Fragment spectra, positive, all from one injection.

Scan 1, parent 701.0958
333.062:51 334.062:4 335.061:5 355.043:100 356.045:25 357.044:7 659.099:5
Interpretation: Ranked ion formulas (unconfirmed): C31H25O19+ (90% of fragment height). Retention time: 4.4 min.

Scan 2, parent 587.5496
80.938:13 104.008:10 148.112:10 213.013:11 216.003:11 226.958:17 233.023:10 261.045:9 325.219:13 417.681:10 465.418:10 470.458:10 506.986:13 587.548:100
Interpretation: Tentative composition C36H72N2NaO2+. Another ion of the same compound would help confirm this. Retention time: 11.9 min.

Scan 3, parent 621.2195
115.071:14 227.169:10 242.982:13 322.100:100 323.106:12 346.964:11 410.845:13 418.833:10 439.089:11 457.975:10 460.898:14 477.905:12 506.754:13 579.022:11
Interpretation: Tentative composition C34H34N2NaO8+. Another ion of the same compound would help confirm this. Retention time: 5.5 min.

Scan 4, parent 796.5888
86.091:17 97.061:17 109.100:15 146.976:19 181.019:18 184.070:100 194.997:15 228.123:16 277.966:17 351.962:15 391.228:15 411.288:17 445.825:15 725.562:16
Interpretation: Tentative composition C45H83NO8P+. This scan alone may not settle the call. Retention time: 8.0 min.

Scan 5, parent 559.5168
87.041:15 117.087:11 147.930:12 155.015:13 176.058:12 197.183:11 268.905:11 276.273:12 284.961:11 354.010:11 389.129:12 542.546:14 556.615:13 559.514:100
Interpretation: Tentative composition C34H68N2NaO2+. Another ion of the same compound would help confirm this. Some main peaks are unassigned, so the spectrum may be mixed. Retention time: 10.7 min.

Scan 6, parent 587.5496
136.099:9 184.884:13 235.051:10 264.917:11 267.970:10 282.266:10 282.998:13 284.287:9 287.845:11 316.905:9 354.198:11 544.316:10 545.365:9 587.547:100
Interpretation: Tentative composition C36H72N2NaO2+. Another ion of the same compound would help confirm this. Retention time: 10.7 min.

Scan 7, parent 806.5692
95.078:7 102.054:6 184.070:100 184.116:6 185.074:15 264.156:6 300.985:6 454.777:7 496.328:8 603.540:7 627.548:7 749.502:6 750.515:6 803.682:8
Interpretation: Composition C46H81NO8P+; not identified further. Retention time: 7.9 min.

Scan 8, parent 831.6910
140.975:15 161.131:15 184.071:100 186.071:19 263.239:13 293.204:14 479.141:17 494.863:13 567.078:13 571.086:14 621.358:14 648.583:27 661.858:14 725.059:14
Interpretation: Tentative composition C47H96N2O7P+. This scan alone may not settle the call. Retention time: 6.9 min.

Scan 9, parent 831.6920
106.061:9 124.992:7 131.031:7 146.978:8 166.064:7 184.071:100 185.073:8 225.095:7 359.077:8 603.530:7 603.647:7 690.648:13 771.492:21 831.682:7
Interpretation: Tentative composition C47H96N2O7P+. Retention time: 10.4 min.

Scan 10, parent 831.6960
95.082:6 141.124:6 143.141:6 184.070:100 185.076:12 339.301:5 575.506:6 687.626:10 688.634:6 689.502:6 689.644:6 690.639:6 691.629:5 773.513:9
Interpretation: Tentative composition C47H96N2O7P+. Retention time: 7.6 min.

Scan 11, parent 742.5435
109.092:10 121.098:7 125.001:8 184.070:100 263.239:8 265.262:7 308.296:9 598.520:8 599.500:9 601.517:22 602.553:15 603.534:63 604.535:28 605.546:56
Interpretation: Composition C41H77NO8P+; not identified further. This scan alone may not settle the call. Retention time: 9.0 min.
Peaks: 308.296: C20H38NO+; 598.520: C39H68NO3+; 599.500: C39H67O4+; 601.517: C39H69O4+; 603.534: C39H71O4+; 605.546: C39H73O4+

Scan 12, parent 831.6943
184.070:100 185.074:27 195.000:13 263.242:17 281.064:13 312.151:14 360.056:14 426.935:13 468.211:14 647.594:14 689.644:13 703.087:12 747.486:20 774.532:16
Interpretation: Tentative composition C47H96N2O7P+. Retention time: 7.2 min.

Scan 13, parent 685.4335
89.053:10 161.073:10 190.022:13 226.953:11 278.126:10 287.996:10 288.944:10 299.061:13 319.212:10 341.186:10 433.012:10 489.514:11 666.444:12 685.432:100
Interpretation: Composition C42H63NaO4P+; not identified further. Another ion of the same compound would help confirm this. Retention time: 13.1 min.

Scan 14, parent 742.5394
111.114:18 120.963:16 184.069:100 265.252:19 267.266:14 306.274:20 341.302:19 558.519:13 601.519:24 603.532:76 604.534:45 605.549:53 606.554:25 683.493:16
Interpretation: Tentative composition C41H77NO8P+. Retention time: 8.4 min.
Peaks: 265.252: C18H33O+; 267.266: C18H35O+; 341.302: C21H41O3+; 601.519: C39H69O4+; 603.532: C39H71O4+; 605.549: C39H73O4+; 683.493: C39H72O7P+ loss of C2H5NO

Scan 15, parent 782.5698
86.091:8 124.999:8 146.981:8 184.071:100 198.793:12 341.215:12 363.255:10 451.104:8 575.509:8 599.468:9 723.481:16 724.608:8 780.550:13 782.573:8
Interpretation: Likely the lipid PC 36:4 (C44H80NO8P, [M+H]+). Retention time: 7.0 min.
Peaks: 124.999: C2H6O4P+; 782.573: C44H81NO8P+ precursor

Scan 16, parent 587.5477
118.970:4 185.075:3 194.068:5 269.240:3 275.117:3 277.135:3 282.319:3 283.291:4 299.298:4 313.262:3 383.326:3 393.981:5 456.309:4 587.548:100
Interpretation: Tentative composition C36H72N2NaO2+. Another ion of the same compound would help confirm this. Retention time: 10.8 min.

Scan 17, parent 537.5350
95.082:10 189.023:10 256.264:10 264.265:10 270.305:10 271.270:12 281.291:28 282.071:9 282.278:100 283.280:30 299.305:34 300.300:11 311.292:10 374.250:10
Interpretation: Tentative composition C34H69N2O2+. Retention time: 10.7 min.
Possible structures for C34H68N2O2 [M+H]+ (probability): N-[2-(hexadecanoylamino)ethyl]hexadecanamide, CCCCCCCCCCCCCCCC(=O)NCCNC(=O)CCCCCCCCCCCCCCC (20%); 2-hexyl-N-[2-(2-hexyldecanoylamino)ethyl]decanamide, CCCCCCCCC(CCCCCC)C(=O)NCCNC(=O)C(CCCCCC)CCCCCCCC (3%); not listed (77%)
Peaks: 256.264: C16H34NO+; 282.278: C18H36NO+; 299.305: C18H39N2O+; 311.292: C20H39O2+

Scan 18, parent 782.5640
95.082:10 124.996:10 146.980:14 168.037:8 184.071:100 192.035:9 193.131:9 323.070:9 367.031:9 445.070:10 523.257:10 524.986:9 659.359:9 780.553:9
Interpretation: Tentative composition C44H81NO8P+. Retention time: 6.8 min.

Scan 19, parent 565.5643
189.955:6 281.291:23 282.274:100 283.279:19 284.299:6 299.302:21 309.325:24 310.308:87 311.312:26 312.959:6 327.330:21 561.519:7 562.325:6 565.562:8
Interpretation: Composition C36H73N2O2+; not identified further. This scan alone may not settle the call. Some main peaks are unassigned, so the spectrum may be mixed. Retention time: 10.9 min.

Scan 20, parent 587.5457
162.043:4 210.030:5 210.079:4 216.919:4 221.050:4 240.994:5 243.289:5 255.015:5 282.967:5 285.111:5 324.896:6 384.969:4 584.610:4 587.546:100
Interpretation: Tentative composition C36H72N2NaO2+. Another ion of the same compound would help confirm this. Retention time: 11.4 min.

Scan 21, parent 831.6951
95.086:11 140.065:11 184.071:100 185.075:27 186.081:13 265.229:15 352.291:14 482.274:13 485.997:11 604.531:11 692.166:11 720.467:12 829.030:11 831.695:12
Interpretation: A weak lead: SM 42:0;O4, C47H97N2O8P, [M+H-H2O]+. Retention time: 7.1 min.
Peaks: 95.086: C7H11+; 831.695: C47H96N2O7P+ precursor

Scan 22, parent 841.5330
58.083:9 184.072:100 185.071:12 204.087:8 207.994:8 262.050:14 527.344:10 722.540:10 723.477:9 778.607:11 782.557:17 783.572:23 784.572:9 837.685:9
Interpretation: A weak lead: PS 38:6;O, C44H74NO11P, [M+NH4]+. Retention time: 8.9 min.
Peaks: 204.087: C8H14NO5+

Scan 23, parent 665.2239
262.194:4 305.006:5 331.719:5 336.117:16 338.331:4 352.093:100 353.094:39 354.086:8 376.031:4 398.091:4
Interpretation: Tentative composition C36H38KN2O8+. Another ion of the same compound would help confirm this. Retention time: 6.0 min.
Peaks: 354.086: C21H17KNO2+; 398.091: C26H17KNO+

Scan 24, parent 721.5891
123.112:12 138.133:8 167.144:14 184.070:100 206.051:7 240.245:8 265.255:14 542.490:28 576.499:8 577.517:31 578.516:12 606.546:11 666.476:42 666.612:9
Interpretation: Tentative composition C39H82N2O7P+. This scan alone may not settle the call. Retention time: 7.9 min.

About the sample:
Acquired on: maXis
Preparation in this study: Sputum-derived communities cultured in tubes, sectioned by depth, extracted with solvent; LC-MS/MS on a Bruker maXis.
Run type: standard
Data set: 3D WinCF Tubes
